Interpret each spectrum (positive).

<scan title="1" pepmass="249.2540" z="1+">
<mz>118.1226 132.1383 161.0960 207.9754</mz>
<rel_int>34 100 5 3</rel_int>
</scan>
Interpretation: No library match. No confident formula. By mass alone: 132.1383 C7H18NO+, 118.1226 C6H16NO+. RT 85.3 min.

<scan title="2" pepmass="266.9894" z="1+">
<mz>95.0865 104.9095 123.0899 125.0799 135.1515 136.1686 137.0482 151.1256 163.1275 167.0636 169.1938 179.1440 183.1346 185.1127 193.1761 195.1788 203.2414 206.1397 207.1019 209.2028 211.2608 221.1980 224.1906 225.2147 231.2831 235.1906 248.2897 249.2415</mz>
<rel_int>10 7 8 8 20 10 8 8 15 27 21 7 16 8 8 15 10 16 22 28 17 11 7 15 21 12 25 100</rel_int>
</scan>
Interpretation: Reads as inorganic or metal-containing ion. A better scan would help confirm this. RT 85.5 min.

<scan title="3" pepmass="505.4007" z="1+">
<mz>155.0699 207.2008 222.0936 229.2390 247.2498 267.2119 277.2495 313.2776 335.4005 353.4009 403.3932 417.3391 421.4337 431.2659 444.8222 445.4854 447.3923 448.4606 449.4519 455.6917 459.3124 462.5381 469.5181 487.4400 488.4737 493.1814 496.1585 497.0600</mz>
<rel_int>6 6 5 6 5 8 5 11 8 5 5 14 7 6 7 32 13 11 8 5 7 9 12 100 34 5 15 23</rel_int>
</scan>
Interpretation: Best ion formula, uncertain: C30H53N2O4+. A better scan would help confirm this. Some main peaks are unassigned, so the spectrum may be mixed. RT 85.2 min.

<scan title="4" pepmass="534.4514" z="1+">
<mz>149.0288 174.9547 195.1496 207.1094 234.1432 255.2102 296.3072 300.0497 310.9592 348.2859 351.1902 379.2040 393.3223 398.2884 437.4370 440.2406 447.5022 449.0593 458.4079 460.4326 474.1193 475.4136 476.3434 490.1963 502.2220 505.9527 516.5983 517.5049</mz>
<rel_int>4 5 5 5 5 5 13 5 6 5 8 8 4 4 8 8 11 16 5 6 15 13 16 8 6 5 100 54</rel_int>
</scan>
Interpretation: Best ion formula, uncertain: C33H60NO4+. A better scan would help confirm this. RT 84.8 min.

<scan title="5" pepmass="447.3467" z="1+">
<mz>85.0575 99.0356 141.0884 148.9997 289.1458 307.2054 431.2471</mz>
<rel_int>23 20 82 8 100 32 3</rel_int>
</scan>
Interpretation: Best ion formula, uncertain: C28H47O4+. A better scan would help confirm this. Some main peaks are unassigned, so the spectrum may be mixed. RT 85.4 min.

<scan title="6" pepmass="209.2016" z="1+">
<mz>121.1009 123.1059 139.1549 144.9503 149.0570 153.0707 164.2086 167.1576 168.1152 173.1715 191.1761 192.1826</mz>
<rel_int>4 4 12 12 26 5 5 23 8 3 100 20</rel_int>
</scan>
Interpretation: The ion is C13H25N2+. A better scan would help confirm this. Some main peaks are unassigned, so the spectrum may be mixed. RT 85.3 min.

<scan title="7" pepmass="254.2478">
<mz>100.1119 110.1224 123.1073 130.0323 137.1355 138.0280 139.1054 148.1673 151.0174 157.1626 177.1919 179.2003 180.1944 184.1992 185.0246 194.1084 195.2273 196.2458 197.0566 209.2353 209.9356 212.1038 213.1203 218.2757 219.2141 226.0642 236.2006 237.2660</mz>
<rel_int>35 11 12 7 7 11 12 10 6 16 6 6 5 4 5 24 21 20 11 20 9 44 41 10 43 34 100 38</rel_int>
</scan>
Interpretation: Best ion formula, uncertain: C16H32NO+. Some main peaks are unassigned, so the spectrum may be mixed. RT 85.2 min.

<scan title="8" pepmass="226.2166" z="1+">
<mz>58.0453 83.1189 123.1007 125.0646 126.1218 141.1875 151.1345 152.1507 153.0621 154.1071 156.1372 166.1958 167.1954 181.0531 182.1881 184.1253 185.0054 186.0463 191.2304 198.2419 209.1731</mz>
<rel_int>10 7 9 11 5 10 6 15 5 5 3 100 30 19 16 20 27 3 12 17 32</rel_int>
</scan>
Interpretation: Best ion formula, uncertain: C14H28NO+. This ion alone may not settle the call. Some main peaks are unassigned, so the spectrum may be mixed. RT 84.8 min.

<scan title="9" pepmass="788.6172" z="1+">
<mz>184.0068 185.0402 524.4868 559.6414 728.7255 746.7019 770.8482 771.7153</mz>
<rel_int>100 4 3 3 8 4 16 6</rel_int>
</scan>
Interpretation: Best ion formula, uncertain: C44H87NO8P+. RT 85.1 min.

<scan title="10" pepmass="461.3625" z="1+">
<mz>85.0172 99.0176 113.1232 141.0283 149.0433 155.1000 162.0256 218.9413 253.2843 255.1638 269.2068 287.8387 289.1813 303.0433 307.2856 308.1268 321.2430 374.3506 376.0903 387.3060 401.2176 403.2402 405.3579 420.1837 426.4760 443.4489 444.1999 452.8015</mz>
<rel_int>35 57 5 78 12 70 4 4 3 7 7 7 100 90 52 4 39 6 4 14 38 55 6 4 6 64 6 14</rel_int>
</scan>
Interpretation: Best ion formula, uncertain: C29H49O4+. Some main peaks are unassigned, so the spectrum may be mixed. RT 84.8 min.

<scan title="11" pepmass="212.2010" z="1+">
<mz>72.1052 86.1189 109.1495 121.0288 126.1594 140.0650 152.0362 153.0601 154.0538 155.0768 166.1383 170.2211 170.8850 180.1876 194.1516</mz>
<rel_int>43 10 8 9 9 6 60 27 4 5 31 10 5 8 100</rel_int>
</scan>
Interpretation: Best ion formula, uncertain: C13H26NO+. Some main peaks are unassigned, so the spectrum may be mixed. RT 85.0 min.

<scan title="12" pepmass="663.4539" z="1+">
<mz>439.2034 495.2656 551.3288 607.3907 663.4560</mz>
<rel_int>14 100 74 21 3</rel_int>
<label>"C26H32O4P+" "C30H40O4P+" "C34H48O4P+" "C38H56O4P+ (loss of C4H8)" "precursor"</label>
</scan>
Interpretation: Likely Tris(2,4-di-tert-butylphenyl)phosphate, CC(C)(C)c1ccc(OP(=O)(Oc2ccc(C(C)(C)C)cc2C(C)(C)C)Oc2ccc(C(C)(C)C)cc2C(C)(C)C)c(C(C)(C)C)c1 (C42H63O4P, [M+H]+). RT 85.5 min.
Structure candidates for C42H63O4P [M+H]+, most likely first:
- Tris(2,4-di-tert-butylphenyl)phosphate, CC(C)(C)c1ccc(OP(=O)(Oc2ccc(C(C)(C)C)cc2C(C)(C)C)Oc2ccc(C(C)(C)C)cc2C(C)(C)C)c(C(C)(C)C)c1 (80%)
- tris(3,5-ditert-butylphenyl) phosphate, CC(C)(C)c1cc(OP(=O)(Oc2cc(C(C)(C)C)cc(C(C)(C)C)c2)Oc2cc(C(C)(C)C)cc(C(C)(C)C)c2)cc(C(C)(C)C)c1 (4%)
- other (16%)

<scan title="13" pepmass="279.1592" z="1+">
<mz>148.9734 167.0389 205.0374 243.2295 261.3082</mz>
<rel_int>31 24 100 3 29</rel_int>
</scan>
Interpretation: The ion is C16H23O4+. A better scan would help confirm this. Some main peaks are unassigned, so the spectrum may be mixed. RT 84.7 min.

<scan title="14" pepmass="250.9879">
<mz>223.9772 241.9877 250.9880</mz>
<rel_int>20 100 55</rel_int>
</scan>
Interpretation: Reads as inorganic or metal-containing ion. A better scan would help confirm this. RT 84.7 min.

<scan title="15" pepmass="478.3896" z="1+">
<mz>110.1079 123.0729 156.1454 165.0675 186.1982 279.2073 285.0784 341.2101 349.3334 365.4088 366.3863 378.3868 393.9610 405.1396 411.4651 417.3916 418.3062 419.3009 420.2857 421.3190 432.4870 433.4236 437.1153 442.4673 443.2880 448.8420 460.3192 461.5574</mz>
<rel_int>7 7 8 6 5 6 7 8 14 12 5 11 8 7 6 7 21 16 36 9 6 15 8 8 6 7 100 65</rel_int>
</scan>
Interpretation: Best ion formula, uncertain: C29H52NO4+. Some main peaks are unassigned, so the spectrum may be mixed. RT 85.1 min.

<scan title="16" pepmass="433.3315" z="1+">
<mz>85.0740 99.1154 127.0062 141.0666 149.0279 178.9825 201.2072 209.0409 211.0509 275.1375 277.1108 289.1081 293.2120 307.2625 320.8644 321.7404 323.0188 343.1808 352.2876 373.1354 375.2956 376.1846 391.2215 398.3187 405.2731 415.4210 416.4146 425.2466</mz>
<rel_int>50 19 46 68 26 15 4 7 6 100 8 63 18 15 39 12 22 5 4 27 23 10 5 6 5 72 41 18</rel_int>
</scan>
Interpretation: Best ion formula, uncertain: C27H45O4+. Some main peaks are unassigned, so the spectrum may be mixed. RT 85.6 min.

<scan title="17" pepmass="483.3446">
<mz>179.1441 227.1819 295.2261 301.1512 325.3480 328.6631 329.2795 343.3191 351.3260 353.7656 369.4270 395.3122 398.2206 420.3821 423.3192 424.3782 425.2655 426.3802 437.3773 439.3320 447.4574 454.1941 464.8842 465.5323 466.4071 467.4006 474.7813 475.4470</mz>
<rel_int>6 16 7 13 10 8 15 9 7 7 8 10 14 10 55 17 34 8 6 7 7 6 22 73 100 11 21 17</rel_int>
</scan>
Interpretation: Best ion formula, uncertain: C29H48NaO4+. This ion alone may not settle the call. Some main peaks are unassigned, so the spectrum may be mixed. RT 84.9 min.

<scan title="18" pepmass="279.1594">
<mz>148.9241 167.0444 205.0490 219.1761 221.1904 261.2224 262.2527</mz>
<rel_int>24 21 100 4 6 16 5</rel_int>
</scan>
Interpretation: The ion is C16H23O4+. A better scan would help confirm this. Some main peaks are unassigned, so the spectrum may be mixed. RT 85.7 min.

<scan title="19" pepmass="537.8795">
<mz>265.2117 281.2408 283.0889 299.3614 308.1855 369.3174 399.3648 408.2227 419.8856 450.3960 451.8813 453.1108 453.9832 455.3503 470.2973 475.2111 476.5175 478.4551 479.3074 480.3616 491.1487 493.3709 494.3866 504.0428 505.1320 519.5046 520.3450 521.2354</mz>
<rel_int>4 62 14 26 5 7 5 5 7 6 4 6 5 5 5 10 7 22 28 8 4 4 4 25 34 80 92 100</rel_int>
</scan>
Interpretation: Reads as inorganic or metal-containing ion. A better scan would help confirm this. RT 85.5 min.

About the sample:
Source: Homo sapiens
Acquired on: LTQ Orbitrap Velos
Treatment: icMERS-CoV infection
Method: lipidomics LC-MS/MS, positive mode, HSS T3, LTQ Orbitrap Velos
Time: 0 h
Material: primary lung fibroblasts
Project: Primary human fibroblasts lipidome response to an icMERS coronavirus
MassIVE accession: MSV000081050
